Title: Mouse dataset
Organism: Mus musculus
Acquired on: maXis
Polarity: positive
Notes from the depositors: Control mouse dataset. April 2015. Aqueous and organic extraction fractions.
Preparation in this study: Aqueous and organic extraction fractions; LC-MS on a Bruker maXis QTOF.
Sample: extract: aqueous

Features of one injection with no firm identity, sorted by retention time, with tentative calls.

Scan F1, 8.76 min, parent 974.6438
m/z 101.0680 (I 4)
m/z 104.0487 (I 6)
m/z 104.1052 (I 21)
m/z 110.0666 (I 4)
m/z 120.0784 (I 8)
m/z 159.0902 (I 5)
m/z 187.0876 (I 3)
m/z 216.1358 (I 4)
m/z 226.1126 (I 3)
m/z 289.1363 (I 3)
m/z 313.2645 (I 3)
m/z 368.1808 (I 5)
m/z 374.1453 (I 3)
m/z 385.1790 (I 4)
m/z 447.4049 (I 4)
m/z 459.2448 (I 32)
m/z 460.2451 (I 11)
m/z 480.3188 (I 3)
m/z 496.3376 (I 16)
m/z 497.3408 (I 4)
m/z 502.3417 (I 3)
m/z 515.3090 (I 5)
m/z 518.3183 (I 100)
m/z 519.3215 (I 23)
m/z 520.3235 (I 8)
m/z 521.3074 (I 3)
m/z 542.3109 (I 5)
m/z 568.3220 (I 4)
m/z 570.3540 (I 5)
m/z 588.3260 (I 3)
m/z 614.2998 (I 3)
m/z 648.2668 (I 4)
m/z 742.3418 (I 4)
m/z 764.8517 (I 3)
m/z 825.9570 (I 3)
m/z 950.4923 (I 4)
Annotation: Ion formula probably C48H98NO14P2+. Another ion of the same compound would help confirm this. (p = 0.66).
Annotated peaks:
104.0487 C7H6N+
216.1358 C14H18NO+
368.1808 C15H31NO7P+

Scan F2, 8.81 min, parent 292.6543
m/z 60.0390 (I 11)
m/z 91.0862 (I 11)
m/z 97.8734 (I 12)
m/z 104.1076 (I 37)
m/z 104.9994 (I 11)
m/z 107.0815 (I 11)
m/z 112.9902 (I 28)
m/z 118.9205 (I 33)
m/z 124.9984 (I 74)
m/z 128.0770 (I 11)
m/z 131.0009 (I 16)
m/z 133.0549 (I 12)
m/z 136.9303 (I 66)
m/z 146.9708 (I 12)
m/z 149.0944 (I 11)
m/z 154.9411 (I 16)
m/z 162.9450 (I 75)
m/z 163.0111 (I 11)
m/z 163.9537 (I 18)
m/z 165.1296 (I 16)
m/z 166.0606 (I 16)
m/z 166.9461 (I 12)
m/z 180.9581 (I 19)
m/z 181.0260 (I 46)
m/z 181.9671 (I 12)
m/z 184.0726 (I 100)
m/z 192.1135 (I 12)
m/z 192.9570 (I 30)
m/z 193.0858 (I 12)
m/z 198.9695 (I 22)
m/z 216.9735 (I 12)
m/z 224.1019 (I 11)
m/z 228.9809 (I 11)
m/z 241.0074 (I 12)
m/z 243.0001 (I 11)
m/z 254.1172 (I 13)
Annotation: Fragments with one fitting formula: 91.0862 C3H11N2O+. Formula: undetermined. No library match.

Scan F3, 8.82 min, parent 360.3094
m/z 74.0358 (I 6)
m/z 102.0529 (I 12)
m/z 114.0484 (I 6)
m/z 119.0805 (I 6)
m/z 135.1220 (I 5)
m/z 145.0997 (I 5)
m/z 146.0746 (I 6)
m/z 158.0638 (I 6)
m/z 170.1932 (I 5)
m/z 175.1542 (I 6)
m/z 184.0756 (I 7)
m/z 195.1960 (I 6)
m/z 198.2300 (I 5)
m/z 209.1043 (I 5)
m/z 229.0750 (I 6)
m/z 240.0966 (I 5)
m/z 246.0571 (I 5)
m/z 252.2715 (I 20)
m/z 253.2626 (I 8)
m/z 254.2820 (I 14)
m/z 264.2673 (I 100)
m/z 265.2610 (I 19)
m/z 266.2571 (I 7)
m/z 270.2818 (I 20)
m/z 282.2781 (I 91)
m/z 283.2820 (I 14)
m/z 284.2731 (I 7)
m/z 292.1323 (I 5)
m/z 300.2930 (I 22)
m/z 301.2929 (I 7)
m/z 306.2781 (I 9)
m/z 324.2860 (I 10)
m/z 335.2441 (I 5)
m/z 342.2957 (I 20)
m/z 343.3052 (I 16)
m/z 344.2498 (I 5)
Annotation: A weak lead: Cer 20:0;O3, C20H41NO4, [M+H]+. (p = 0.65).
Annotated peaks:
145.0997 C11H13+
254.2820 C17H36N+
264.2673 C18H34N+ loss of C2H8O4
282.2781 C18H36NO+ loss of C2H6O3
306.2781 C20H36NO+ loss of 3 H2O
324.2860 C20H38NO2+ loss of 2 H2O

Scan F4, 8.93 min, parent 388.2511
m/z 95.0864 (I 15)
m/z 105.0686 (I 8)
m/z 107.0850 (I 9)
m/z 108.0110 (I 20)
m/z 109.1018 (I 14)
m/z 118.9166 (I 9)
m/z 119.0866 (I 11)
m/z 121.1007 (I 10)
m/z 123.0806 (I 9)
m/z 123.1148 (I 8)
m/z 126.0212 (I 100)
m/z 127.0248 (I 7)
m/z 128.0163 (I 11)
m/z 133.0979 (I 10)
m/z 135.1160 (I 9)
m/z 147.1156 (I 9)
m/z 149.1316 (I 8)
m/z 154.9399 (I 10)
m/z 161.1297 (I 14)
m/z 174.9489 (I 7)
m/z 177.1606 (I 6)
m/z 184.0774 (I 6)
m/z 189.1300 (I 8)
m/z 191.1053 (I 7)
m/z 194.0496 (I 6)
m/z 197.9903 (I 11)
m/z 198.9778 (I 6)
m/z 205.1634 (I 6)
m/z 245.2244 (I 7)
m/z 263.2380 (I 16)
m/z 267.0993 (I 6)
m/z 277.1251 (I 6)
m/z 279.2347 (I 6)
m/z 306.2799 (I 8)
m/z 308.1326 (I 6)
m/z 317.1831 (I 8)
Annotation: Likely the lipid FA 18:2 amide of taurine (C20H37NO4S, [M+H]+). (p = 0.84).
Annotated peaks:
105.0686 C8H9+
107.0850 C8H11+
108.0110 C2H6NO2S+
109.1018 C8H13+
121.1007 C9H13+
123.0806 C8H11O+
126.0212 C2H8NO3S+
128.0163 C5H6NOS+
135.1160 C10H15+
147.1156 C11H15+
149.1316 C11H17+
184.0774 C9H14NOS+
189.1300 C10H21OS+
191.1053 C12H15O2+
245.2244 C18H29+
306.2799 C20H36NO+ loss of H2O3S

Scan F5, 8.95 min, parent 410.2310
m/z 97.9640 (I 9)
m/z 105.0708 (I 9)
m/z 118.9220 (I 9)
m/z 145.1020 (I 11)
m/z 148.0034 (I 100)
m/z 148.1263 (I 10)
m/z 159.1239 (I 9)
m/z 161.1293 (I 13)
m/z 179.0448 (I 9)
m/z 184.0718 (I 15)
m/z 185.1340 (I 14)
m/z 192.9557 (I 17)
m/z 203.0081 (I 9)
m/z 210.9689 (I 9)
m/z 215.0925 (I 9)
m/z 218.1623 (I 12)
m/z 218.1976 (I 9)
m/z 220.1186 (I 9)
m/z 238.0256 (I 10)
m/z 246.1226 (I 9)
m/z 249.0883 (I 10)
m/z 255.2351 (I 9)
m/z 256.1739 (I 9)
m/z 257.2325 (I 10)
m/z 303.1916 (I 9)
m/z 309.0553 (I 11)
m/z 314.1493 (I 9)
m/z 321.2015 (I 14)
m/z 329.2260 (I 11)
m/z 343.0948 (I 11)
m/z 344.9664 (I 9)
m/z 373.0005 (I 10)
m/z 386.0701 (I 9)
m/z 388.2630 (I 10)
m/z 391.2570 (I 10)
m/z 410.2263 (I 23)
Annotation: Likely the lipid FA 18:2 amide of taurine (C20H37NO4S, [M+Na]+). Another ion of the same compound would help confirm this. (p = 0.71).
Annotated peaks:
148.0034 C2H7NNaO3S+
185.1340 C11H21S+
303.1916 C17H28NaO3+
321.2015 C17H30NaO4+ loss of C3H7NS

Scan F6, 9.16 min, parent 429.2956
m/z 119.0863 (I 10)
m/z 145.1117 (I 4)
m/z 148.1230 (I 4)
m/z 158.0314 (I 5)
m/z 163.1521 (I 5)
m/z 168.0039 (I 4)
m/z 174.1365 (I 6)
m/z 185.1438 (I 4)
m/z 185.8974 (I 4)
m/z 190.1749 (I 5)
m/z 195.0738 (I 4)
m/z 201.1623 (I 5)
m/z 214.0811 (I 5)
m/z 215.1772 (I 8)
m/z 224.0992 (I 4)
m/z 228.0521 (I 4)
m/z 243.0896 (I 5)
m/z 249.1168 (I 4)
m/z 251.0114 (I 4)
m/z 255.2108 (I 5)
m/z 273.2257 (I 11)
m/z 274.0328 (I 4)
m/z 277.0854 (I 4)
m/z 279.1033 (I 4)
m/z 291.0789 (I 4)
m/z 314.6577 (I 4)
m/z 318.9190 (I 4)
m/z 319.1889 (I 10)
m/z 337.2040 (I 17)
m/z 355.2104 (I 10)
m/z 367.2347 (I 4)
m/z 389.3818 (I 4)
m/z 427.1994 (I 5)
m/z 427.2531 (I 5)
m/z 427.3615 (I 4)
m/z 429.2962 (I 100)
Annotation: Ion formula probably C27H41O4+. The call may need more than this one scan.

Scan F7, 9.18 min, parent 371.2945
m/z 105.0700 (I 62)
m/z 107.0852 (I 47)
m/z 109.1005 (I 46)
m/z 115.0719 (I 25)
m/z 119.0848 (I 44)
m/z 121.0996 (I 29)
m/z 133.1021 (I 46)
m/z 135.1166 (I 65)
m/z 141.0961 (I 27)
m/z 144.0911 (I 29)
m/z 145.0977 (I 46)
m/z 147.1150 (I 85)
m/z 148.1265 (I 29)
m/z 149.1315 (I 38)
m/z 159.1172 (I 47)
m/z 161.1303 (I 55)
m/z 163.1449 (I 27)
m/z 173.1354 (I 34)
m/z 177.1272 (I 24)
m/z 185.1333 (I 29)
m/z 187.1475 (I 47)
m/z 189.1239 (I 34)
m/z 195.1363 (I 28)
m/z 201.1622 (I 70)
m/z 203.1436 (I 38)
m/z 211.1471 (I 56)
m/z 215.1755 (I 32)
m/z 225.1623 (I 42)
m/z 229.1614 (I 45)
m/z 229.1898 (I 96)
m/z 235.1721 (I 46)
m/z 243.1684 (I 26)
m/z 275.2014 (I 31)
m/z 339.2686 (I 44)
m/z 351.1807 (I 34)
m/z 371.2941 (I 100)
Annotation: Ion formula C25H39O2+; adduct and structure open.

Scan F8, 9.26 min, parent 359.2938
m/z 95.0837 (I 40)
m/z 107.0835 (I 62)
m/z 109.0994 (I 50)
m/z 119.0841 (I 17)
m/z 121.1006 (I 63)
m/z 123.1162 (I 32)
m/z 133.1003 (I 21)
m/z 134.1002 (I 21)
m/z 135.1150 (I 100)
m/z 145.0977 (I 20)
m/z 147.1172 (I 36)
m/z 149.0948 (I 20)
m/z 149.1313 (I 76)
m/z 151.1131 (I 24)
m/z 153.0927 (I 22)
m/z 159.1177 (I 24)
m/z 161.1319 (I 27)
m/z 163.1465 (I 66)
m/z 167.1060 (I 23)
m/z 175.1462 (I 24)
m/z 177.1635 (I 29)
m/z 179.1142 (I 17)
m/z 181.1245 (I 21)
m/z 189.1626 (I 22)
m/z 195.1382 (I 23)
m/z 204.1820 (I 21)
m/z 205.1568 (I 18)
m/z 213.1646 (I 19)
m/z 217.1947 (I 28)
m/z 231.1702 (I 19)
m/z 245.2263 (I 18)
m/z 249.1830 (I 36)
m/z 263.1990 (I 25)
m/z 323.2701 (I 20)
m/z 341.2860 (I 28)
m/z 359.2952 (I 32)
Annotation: [M+H-H2O]+ of C24H40O3; a weak lead is Lithocholic acid, CC(CCC(=O)O)C1CCC2C3CCC4CC(O)CCC4(C)C3CCC12C or something close to it. (p = 0.53).
Candidates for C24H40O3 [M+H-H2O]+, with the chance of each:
Lithocholic acid, CC(CCC(=O)O)C1CCC2C3CCC4CC(O)CCC4(C)C3CCC12C (0.47)
CC(CCC(=O)O)C1CCC2C3CCC4CCCC(O)C4(C)C3CCC12C (0.04)
CC(CCC1CCC2C3CCC4CC(O)CCC4(C)C3CCC12C)C(=O)O (0.03)
something else (0.46)
Annotated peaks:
109.0994 C8H13+
119.0841 C9H11+
121.1006 C9H13+
123.1162 C9H15+
133.1003 C10H13+
135.1150 C10H15+
147.1172 C11H15+
149.0948 C10H13O+
149.1313 C11H17+
161.1319 C12H17+
163.1465 C12H19+
167.1060 C10H15O2+
175.1462 C13H19+
177.1635 C13H21+
189.1626 C14H21+
195.1382 C12H19O2+
205.1568 C14H21O+
217.1947 C16H25+
245.2263 C18H29+
249.1830 C16H25O2+
263.1990 C17H27O2+ loss of C7H12
323.2701 C24H35+ loss of 2 H2O
359.2952 precursor

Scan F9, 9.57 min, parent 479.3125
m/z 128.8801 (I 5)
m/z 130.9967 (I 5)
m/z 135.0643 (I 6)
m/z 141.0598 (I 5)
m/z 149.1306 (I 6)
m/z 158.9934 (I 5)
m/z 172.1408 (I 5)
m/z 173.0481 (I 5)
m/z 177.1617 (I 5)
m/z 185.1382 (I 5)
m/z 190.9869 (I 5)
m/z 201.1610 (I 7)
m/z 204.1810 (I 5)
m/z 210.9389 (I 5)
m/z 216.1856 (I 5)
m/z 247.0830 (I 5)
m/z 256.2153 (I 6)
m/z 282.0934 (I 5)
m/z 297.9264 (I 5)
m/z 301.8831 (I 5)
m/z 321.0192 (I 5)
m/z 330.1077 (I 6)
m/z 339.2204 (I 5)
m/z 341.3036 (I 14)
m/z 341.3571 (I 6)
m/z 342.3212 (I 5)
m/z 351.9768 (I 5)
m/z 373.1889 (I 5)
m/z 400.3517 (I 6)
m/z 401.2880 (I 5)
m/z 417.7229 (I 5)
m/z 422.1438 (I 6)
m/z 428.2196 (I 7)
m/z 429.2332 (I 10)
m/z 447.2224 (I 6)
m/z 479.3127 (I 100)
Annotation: Ion formula probably C24H48O7P+. Another ion of the same compound would help confirm this.

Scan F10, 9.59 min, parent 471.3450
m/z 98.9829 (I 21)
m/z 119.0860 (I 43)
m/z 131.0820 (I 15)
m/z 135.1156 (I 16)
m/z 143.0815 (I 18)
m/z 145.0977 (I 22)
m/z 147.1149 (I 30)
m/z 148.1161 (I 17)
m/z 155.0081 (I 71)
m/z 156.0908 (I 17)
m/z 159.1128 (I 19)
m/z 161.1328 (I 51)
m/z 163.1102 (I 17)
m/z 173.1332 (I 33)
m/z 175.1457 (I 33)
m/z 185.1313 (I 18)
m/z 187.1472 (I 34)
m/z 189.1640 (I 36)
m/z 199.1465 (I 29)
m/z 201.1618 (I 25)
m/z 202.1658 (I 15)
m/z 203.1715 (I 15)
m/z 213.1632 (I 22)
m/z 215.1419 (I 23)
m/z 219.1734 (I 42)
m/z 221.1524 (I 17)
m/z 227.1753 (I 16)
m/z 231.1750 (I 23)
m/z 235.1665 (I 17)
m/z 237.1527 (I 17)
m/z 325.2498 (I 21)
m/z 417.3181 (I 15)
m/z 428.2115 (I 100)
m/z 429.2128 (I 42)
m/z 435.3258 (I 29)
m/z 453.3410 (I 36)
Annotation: Ion formula C30H47O4+; adduct and structure open.

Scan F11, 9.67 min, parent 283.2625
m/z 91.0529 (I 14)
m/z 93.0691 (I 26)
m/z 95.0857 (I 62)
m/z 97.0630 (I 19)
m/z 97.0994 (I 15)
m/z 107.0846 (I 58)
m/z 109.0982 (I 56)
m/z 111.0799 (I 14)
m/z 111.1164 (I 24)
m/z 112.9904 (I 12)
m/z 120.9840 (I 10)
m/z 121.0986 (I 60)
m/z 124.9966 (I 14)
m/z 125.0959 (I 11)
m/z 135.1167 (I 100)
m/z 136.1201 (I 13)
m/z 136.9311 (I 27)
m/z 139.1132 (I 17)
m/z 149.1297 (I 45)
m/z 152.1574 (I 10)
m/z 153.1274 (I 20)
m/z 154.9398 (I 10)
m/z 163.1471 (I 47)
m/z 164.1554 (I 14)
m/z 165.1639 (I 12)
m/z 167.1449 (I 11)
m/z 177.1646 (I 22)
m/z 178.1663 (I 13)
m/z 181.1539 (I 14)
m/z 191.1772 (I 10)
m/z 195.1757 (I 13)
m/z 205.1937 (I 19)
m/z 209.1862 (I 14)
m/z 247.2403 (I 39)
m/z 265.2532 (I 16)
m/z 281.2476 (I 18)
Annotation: Likely formula C18H34O2 ([M+H]+, ion C18H35O2+). (p = 0.83).
Annotated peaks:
91.0529 C7H7+
93.0691 C7H9+
95.0857 C7H11+
97.0630 C6H9O+
107.0846 C8H11+
111.0799 C7H11O+
111.1164 C8H15+
125.0959 C8H13O+
135.1167 C10H15+
153.1274 C10H17O+
165.1639 C12H21+
205.1937 C15H25+ loss of C3H10O2
247.2403 C18H31+ loss of 2 H2O
265.2532 C18H33O+ loss of H2O

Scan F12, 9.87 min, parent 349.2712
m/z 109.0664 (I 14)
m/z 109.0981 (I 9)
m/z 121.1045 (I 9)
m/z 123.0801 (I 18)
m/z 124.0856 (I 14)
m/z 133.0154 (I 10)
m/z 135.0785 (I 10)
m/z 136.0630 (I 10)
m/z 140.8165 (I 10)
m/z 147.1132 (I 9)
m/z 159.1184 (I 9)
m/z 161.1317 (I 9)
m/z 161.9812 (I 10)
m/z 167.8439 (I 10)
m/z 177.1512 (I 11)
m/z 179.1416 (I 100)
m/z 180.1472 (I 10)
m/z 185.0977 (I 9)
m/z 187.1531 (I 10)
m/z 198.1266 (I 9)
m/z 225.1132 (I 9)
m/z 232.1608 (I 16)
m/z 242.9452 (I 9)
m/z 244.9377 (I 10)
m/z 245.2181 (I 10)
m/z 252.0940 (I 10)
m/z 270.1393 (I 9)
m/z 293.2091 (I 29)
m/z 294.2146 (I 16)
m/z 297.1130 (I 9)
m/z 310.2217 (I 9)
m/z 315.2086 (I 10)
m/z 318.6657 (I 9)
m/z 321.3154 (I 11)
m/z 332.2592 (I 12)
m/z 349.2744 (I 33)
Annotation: Ion formula C22H37O3+; adduct and structure open. A better scan would help confirm this. (p = 0.94).
Candidates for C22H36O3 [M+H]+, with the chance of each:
CCCC=Cc1oc(CCCCCCCCCCC(=O)O)c(C)c1C (0.18)
12,15-Epoxy-13,14-dimethyleicosa-10,12,14-trienoic acid, CCCCCc1oc(C=CCCCCCCCCC(=O)O)c(C)c1C (0.14)
something else (0.68)
Annotated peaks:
123.0801 C8H11O+
135.0785 C9H11O+
161.1317 C12H17+
179.1416 C12H19O+
293.2091 C18H29O3+ loss of C4H8
349.2744 precursor

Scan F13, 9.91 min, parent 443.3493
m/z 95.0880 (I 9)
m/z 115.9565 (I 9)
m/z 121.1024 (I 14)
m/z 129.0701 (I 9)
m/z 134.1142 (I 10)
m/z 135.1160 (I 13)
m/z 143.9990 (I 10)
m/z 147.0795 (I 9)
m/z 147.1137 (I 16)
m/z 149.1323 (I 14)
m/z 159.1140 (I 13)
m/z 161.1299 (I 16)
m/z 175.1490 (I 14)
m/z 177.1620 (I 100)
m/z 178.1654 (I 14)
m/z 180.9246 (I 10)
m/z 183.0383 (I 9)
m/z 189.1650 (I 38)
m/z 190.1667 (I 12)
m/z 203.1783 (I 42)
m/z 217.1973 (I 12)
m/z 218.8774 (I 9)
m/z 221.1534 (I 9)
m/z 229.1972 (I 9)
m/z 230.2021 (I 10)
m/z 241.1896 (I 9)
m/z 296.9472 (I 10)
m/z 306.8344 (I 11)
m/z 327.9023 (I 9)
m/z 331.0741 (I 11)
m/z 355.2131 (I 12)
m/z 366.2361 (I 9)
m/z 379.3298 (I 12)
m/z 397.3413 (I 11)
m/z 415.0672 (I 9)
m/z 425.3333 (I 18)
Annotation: Ion formula probably C29H47O3+.

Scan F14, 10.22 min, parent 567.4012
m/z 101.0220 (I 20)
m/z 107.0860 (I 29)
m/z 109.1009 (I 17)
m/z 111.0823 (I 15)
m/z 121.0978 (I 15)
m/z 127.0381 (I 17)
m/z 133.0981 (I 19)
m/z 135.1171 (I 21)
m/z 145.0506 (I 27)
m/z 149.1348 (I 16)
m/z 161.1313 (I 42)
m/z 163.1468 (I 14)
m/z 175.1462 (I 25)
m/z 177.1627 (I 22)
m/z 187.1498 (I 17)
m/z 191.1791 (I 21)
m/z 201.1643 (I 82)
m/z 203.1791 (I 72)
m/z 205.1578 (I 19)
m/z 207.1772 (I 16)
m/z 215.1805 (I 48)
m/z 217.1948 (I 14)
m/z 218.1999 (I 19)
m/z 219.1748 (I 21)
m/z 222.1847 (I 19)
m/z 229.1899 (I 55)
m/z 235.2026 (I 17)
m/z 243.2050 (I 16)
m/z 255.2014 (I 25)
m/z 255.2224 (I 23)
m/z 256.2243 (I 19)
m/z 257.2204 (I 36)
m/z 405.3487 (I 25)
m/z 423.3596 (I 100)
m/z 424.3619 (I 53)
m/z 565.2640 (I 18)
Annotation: Ion formula C36H55O5+; adduct and structure open.

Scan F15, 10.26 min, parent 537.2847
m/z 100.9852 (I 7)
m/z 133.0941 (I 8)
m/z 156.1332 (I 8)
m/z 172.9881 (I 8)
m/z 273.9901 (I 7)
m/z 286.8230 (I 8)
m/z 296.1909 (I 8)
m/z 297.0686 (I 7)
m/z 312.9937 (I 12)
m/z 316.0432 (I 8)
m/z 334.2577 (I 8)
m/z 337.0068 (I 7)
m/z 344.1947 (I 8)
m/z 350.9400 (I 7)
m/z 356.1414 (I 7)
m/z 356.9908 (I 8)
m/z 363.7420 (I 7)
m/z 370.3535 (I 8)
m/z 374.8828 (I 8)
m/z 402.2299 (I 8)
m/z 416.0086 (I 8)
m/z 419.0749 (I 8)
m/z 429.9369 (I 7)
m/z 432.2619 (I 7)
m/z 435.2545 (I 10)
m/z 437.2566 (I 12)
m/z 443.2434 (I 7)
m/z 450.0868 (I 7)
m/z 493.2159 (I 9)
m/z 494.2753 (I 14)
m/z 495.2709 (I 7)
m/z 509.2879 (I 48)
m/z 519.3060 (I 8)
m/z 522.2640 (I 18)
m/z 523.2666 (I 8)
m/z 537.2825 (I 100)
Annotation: Mass differences fit CO to 509.2879, C2H2O to 495.2709, HNCO to 494.2753. Formula: undetermined. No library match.

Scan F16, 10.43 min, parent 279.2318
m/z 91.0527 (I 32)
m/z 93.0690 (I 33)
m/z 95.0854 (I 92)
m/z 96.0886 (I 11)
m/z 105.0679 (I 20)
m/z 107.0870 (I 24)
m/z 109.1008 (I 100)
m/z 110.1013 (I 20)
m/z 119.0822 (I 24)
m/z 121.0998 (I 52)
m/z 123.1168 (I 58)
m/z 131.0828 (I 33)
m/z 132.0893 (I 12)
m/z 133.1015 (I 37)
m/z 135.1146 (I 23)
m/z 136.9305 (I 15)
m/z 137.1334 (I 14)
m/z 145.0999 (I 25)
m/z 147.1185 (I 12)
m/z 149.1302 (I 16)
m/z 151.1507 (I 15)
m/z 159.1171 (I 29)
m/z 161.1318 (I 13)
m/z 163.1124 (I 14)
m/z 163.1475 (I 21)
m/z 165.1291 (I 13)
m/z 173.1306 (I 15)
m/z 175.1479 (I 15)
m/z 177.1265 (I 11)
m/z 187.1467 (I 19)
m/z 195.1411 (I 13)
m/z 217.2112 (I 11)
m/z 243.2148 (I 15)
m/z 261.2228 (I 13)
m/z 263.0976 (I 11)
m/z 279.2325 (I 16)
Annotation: A weak lead: FA 18:3, C18H30O2, [M+H]+. (p = 0.51).
Annotated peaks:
91.0527 C7H7+
93.0690 C7H9+
95.0854 C7H11+
109.1008 C8H13+
121.0998 C9H13+
123.1168 C9H15+
133.1015 C10H13+
145.0999 C11H13+
161.1318 C12H17+
163.1475 C12H19+
175.1479 C13H19+
177.1265 C12H17O+
279.2325 precursor
